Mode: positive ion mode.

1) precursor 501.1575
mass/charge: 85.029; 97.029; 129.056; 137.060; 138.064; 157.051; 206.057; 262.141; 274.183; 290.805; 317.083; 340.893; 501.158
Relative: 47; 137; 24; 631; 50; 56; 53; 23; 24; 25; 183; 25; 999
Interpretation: Ion formula probably C20H30NaO13+. tR 0.6 min.
Peak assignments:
501.158 C20H30NaO13+ precursor
317.083 C11H18NaO9+
157.051 C7H9O4+
137.060 C8H9O2+
97.029 C5H5O2+
85.029 C4H5O2+
Chance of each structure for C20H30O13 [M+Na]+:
0.18 Kelampayoside A, COc1cc(OC2OC(COC3OCC(O)(CO)C3O)C(O)C(O)C2O)cc(OC)c1OC
0.82 something else

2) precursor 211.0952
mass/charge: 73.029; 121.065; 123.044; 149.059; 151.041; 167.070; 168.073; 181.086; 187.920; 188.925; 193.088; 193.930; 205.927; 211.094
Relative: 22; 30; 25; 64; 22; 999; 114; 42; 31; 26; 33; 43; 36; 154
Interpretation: Composition C11H15O4+; not identified further. This scan alone may not settle the call. tR 0.6 min.
Peak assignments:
211.094 C11H15O4+ precursor
181.086 C10H13O3+ (CH2O lost)
167.070 C9H11O3+ (C2H4O lost)
149.059 C9H9O2+ (C2H6O2 lost)

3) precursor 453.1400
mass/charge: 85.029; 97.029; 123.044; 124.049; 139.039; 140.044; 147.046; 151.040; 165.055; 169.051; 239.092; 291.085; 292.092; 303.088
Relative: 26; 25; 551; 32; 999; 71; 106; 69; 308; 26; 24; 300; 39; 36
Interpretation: Tentatively Catechin 7-O-glucopyranoside, OCC1OC(Oc2cc(O)c3c(c2)OC(c2ccc(O)c(O)c2)C(O)C3)C(O)C(O)C1O or a related isomer (C21H24O11, [M+H]+). Likely class: Flavonoids. tR 0.6 min.
Peak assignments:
291.085 C15H15O6+
165.055 C9H9O3+
151.040 C8H7O3+
139.039 C7H7O3+
123.044 C7H7O2+
Chance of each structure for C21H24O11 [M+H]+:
0.50 Catechin 7-O-glucopyranoside, OCC1OC(Oc2cc(O)c3c(c2)OC(c2ccc(O)c(O)c2)C(O)C3)C(O)C(O)C1O
0.17 Catechin-5-O-glucoside, OCC1OC(Oc2cc(O)cc3c2CC(O)C(c2ccc(O)c(O)c2)O3)C(O)C(O)C1O
0.07 Catechin 4'-O-glucopyranoside, OCC1OC(Oc2ccc(C3Oc4cc(O)cc(O)c4CC3O)cc2O)C(O)C(O)C1O
0.05 Catechin 3'-glucoside, OCC1OC(Oc2cc(C3Oc4cc(O)cc(O)c4CC3O)ccc2O)C(O)C(O)C1O
0.21 something else

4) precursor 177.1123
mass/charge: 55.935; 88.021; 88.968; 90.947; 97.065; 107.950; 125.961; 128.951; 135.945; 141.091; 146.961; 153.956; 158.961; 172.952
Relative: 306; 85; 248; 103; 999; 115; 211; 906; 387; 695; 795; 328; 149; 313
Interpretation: C8H17O4+; most likely C8H16O4 as [M+H]+. No structure assigned. Some main peaks are unassigned, so the spectrum may be mixed. tR 0.6 min.

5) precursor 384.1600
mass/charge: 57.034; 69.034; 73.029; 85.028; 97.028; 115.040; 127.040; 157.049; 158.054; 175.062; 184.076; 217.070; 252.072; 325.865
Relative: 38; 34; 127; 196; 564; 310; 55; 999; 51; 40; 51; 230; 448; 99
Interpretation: Low-mass fragments fit 85.028 C4H5O2+, 73.029 C3H5O2+. tR 0.6 min.

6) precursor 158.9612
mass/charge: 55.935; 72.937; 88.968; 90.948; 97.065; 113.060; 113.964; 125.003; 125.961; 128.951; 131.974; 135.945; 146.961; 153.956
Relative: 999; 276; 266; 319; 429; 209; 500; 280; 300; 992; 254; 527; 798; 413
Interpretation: Reads as inorganic or metal-containing ion. tR 0.5 min.

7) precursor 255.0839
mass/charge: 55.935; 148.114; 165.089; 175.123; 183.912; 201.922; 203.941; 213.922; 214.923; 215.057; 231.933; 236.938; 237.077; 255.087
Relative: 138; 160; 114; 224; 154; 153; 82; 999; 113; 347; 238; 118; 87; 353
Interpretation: Not annotated. tR 0.6 min.

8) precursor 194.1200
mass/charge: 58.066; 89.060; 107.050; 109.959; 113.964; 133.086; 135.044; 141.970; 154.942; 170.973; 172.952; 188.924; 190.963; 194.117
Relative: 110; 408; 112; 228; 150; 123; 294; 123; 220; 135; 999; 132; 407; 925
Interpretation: C11H16NO2+; most likely C11H15NO2 as [M+H]+. No structure assigned. Some main peaks are unassigned, so the spectrum may be mixed. tR 0.6 min.

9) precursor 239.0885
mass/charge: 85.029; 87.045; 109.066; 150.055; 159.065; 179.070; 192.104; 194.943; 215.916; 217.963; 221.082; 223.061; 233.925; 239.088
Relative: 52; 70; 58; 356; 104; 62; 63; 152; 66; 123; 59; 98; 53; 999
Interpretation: Ion formula probably C10H16NaO5+. This scan alone may not settle the call. tR 0.5 min.

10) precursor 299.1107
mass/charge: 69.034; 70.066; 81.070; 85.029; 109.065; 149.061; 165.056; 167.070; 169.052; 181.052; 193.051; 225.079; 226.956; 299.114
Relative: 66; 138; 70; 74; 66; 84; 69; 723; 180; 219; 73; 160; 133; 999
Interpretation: Reads as calcium adduct ion (CaC8H23N2O7+). tR 0.6 min.

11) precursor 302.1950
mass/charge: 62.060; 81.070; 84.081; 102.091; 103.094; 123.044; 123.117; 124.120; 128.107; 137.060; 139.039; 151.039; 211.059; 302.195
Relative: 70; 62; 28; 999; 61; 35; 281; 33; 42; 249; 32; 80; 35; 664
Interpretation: [M+H]+ of C15H27NO5; best candidate, uncertain: CC1(C)CC(OC(=O)CCC(=O)O)CC(C)(C)N1CCO. tR 0.6 min.
Peak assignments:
302.195 C15H28NO5+ precursor
151.039 C8H7O3+
137.060 C8H9O2+
128.107 C7H14NO+
123.117 C9H15+
102.091 C5H12NO+
81.070 C6H9+
62.060 C2H8NO+
Chance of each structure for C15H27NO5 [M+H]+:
0.63 CC1(C)CC(OC(=O)CCC(=O)O)CC(C)(C)N1CCO
0.05 CC1(C)CC(O)CC(C)(C)N1CCOC(=O)CCC(=O)O
0.04 CCON1C(C)(C)CC(OC(=O)CCC(=O)O)CC1(C)C
0.03 CC(O)N1C(C)(C)CC(OC(=O)CCC(=O)O)CC1(C)C
0.25 something else

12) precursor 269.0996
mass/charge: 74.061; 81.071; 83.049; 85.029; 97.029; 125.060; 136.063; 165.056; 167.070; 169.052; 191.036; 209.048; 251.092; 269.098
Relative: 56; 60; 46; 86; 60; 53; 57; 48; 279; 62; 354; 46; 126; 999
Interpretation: Low-mass fragments fit 85.029 C4H5O2+, 81.071 C6H9+, 74.061 C3H8NO+. tR 0.6 min.

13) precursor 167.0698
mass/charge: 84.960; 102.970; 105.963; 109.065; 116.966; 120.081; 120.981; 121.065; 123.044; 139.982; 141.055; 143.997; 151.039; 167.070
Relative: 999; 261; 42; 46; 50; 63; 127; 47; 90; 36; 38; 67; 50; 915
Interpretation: C9H11O3+; most likely C9H10O3 as [M+H]+. No structure assigned. Some main peaks are unassigned, so the spectrum may be mixed. tR 0.5 min.

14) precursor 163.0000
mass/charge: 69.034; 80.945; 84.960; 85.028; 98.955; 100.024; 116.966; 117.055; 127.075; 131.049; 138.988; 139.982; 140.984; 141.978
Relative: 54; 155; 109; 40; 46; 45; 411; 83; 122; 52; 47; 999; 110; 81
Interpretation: Reads as inorganic or metal-containing ion. tR 0.6 min.

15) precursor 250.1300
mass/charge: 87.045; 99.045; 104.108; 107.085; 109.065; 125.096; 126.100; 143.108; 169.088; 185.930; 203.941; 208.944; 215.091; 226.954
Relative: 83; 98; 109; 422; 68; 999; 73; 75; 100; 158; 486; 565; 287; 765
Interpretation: Ion formula probably C10H20NO6+. This ion alone may not settle the call. Some main peaks are unassigned, so the spectrum may be mixed. tR 0.6 min.

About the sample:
Organism or sample type: Homo sapiens
Instrument: Q Exactive
Preparation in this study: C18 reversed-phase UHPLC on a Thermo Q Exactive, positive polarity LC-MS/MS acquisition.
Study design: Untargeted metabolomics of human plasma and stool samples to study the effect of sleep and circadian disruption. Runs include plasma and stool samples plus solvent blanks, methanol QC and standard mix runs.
Method: C18 RP-UHPLC, positive mode, Q Exactive
Material: feces
Data set: ONR HumanStudy
Accession: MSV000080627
